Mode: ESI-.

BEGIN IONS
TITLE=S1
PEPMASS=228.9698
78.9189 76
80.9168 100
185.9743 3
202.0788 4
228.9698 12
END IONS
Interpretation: Ion formula C8H7BrNO2-; adduct and structure open. What was isolated is the M+1 isotope of that ion.

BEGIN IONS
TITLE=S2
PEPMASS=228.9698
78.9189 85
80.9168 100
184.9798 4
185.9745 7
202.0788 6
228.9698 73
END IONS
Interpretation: Ion formula C8H7BrNO2-; adduct and structure open. What was isolated is the M+1 isotope of that ion.

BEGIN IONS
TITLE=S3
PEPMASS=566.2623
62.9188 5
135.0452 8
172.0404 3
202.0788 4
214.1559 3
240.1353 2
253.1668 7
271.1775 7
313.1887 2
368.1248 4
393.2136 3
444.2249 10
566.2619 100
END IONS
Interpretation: No annotation.

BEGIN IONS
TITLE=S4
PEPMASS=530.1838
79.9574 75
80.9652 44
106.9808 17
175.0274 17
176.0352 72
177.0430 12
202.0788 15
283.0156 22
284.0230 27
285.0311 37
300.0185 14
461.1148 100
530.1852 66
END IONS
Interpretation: Ion formula C30H28NO8-; adduct and structure open. A better scan would help confirm this.

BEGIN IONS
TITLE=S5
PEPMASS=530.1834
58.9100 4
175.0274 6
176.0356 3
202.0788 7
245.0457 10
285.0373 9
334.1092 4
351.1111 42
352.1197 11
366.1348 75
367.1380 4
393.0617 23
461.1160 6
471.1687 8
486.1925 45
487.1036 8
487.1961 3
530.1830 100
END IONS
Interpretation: C30H28NO8-; most likely C30H29NO8 as [M-H]-. No structure assigned. A better scan would help confirm this.
Peaks:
- 176.0356 C9H6NO3-
- 245.0457 C13H9O5-
- 334.1092 C20H16NO4-
- 351.1111 C20H17NO5-•
- 352.1197 C20H18NO5-
- 366.1348 C21H20NO5-
- 393.0617 C21H13O8-
- 471.1687 C28H25NO6-•
- 486.1925 C29H28NO6- (CO2 lost)
- 530.1830 precursor

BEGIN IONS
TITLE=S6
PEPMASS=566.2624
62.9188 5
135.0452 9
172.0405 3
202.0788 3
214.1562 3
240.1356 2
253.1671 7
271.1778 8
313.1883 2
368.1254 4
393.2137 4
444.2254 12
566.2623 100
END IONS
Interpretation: Not annotated.

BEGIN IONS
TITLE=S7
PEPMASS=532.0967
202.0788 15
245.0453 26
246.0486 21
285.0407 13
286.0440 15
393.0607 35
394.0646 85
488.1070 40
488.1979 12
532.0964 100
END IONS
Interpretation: Ion formula C28H19O11-; adduct and structure open. What was isolated is the M+1 isotope of that ion.

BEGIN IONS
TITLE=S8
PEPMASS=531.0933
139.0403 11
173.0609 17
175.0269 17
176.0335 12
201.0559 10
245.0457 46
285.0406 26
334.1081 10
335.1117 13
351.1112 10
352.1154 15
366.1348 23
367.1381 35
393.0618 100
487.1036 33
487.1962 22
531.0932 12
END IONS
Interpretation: C28H19O11-; most likely C28H20O11 as [M-H]-. No structure assigned.
Peaks:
- 139.0403 C7H7O3-
- 173.0609 C11H9O2-
- 201.0559 C12H9O3-
- 245.0457 C13H9O5-
- 285.0406 C15H9O6-
- 393.0618 C21H13O8-
- 487.1036 C27H19O9- (CO2 lost)
- 531.0932 precursor
